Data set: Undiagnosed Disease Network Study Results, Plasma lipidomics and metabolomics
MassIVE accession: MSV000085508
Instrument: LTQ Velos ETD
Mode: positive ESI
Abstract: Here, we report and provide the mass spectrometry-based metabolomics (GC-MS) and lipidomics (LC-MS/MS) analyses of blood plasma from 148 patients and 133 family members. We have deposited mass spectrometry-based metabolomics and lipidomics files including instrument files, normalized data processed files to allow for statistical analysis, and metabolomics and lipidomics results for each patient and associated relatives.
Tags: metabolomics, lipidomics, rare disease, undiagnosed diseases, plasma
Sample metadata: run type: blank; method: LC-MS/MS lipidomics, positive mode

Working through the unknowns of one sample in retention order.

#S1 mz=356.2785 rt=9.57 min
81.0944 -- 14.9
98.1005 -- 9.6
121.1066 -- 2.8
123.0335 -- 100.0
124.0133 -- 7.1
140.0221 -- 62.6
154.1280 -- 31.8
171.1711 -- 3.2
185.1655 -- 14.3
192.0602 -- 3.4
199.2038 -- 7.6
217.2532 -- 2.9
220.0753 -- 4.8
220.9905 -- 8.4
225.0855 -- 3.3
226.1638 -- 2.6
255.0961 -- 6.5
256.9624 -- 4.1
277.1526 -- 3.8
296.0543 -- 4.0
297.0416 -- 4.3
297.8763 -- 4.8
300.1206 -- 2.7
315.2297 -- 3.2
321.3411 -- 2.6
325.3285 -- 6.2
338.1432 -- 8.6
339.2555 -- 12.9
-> Best ion formula, uncertain: C20H38NO4+. Some main peaks are unassigned, so the spectrum may be mixed.

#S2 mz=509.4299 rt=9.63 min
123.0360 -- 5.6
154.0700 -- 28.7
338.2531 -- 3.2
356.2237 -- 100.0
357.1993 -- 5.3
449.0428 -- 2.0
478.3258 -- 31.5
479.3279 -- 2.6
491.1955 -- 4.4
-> Best ion formula, uncertain: C30H57N2O4+. A better scan would help confirm this. Some main peaks are unassigned, so the spectrum may be mixed.

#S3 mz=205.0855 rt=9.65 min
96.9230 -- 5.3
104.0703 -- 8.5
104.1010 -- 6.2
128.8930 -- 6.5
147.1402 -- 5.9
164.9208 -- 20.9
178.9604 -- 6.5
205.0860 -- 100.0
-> Best ion formula, uncertain: C12H13O3+. A better scan would help confirm this.

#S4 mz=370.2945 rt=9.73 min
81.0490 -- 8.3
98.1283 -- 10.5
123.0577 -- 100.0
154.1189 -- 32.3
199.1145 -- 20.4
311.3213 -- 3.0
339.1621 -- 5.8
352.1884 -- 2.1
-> Best ion formula, uncertain: C21H40NO4+. A better scan would help confirm this. Some main peaks are unassigned, so the spectrum may be mixed.

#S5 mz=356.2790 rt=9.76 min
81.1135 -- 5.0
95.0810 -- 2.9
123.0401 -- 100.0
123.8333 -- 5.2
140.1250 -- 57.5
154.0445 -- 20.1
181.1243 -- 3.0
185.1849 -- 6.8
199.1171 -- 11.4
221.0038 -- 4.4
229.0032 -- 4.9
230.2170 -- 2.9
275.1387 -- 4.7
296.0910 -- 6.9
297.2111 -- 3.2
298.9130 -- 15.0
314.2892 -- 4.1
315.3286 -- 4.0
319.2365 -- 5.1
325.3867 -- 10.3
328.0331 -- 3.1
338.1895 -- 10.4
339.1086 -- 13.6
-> Best ion formula, uncertain: C20H38NO4+. Some main peaks are unassigned, so the spectrum may be mixed.

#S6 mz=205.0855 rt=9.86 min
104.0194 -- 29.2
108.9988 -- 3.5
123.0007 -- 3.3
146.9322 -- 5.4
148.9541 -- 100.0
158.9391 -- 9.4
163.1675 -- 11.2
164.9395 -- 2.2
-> Best ion formula, uncertain: C12H13O3+. A better scan would help confirm this. Some main peaks are unassigned, so the spectrum may be mixed.

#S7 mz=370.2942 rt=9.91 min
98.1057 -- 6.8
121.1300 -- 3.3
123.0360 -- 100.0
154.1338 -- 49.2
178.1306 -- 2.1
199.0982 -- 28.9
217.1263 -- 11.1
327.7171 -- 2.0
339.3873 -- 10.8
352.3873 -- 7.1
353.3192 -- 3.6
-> Best ion formula, uncertain: C21H40NO4+. A better scan would help confirm this.

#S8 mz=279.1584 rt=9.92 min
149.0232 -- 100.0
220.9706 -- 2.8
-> Likely formula C16H22O4 ([M+H]+, ion C16H23O4+). Class: Benzene and substituted derivatives.
Peak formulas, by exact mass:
149.0232 = C8H5O3+
Candidates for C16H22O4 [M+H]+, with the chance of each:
Diisobutyl phthalate, CC(C)COC(=O)c1ccccc1C(=O)OCC(C)C: 0.26
Octyl hydrogen phthalate, CCCCCCCCOC(=O)c1ccccc1C(=O)O: 0.07
Dibutyl phthalate, CCCCOC(=O)c1ccccc1C(=O)OCCCC: 0.06
not listed: 0.61

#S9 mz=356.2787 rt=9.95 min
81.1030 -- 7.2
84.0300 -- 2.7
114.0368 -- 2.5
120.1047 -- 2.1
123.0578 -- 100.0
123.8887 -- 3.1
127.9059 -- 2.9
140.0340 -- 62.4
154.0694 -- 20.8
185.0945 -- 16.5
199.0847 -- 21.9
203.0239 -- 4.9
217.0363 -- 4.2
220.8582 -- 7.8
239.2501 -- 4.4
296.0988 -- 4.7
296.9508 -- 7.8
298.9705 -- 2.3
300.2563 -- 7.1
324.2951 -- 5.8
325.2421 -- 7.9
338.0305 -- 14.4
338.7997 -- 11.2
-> Best ion formula, uncertain: C20H38NO4+. A better scan would help confirm this. Some main peaks are unassigned, so the spectrum may be mixed.

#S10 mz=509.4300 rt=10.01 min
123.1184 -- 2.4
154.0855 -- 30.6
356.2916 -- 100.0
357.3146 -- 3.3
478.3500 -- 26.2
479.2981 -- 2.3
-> Tentative formulas, best first: C30H57N2O4+ (51% of fragment height).

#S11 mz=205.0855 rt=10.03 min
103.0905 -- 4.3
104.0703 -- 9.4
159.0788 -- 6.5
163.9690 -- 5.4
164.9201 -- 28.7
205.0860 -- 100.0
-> Best ion formula, uncertain: C12H13O3+. A better scan would help confirm this.

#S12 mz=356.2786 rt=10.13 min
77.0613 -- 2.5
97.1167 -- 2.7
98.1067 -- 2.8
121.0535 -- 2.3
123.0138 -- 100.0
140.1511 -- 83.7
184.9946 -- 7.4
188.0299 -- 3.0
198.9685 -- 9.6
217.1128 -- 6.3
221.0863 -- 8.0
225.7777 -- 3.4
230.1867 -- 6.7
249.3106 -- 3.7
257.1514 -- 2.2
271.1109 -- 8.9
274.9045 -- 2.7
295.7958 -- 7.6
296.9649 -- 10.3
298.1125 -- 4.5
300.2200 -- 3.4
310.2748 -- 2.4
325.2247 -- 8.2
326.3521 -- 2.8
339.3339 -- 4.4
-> Best ion formula, uncertain: C20H38NO4+. A better scan would help confirm this. Some main peaks are unassigned, so the spectrum may be mixed.

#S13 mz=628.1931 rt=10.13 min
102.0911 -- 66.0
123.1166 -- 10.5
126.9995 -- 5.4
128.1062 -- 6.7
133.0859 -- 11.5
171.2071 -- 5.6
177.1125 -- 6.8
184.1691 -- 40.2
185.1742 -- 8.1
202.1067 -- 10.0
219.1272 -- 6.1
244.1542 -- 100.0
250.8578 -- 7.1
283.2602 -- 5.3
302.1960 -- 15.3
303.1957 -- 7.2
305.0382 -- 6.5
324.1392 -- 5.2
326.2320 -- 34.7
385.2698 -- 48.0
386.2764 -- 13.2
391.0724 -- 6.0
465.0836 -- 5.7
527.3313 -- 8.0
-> Reads as siloxane background ion. A better scan would help confirm this.

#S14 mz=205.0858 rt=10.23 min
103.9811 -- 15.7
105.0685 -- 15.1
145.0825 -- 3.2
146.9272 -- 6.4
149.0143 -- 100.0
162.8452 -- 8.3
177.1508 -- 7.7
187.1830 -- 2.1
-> Best ion formula, uncertain: C12H13O3+. A better scan would help confirm this. Some main peaks are unassigned, so the spectrum may be mixed.

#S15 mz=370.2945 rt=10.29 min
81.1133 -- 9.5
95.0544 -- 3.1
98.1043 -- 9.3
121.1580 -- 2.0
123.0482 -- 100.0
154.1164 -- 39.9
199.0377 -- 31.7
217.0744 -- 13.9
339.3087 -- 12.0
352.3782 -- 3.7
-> Ion formula C21H40NO4+; adduct and structure open. A better scan would help confirm this. Some main peaks are unassigned, so the spectrum may be mixed.

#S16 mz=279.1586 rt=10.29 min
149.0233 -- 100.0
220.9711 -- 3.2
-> Likely formula C16H22O4 ([M+H]+, ion C16H23O4+). Class: Benzene and substituted derivatives.
Peak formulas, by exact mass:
149.0233 = C8H5O3+
Candidates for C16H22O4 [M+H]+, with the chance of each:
Dibutyl phthalate, CCCCOC(=O)c1ccccc1C(=O)OCCCC: 0.26
Octyl hydrogen phthalate, CCCCCCCCOC(=O)c1ccccc1C(=O)O: 0.07
Diisobutyl phthalate, CC(C)COC(=O)c1ccccc1C(=O)OCC(C)C: 0.06
not listed: 0.61

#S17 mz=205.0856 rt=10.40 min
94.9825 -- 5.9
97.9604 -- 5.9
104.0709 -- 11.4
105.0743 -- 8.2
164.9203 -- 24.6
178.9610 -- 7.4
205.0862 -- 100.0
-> Best ion formula, uncertain: C12H13O3+. A better scan would help confirm this.

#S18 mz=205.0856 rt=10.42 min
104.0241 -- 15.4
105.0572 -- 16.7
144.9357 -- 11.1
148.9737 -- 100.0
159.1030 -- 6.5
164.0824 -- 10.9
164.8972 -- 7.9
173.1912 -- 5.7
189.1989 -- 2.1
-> Best ion formula, uncertain: C12H13O3+. A better scan would help confirm this. Some main peaks are unassigned, so the spectrum may be mixed.

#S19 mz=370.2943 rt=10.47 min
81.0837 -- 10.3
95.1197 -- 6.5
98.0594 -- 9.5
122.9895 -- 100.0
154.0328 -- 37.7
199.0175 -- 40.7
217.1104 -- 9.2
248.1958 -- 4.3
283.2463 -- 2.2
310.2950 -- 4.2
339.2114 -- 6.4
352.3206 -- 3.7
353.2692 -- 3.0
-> Best ion formula, uncertain: C21H40NO4+. A better scan would help confirm this. Some main peaks are unassigned, so the spectrum may be mixed.
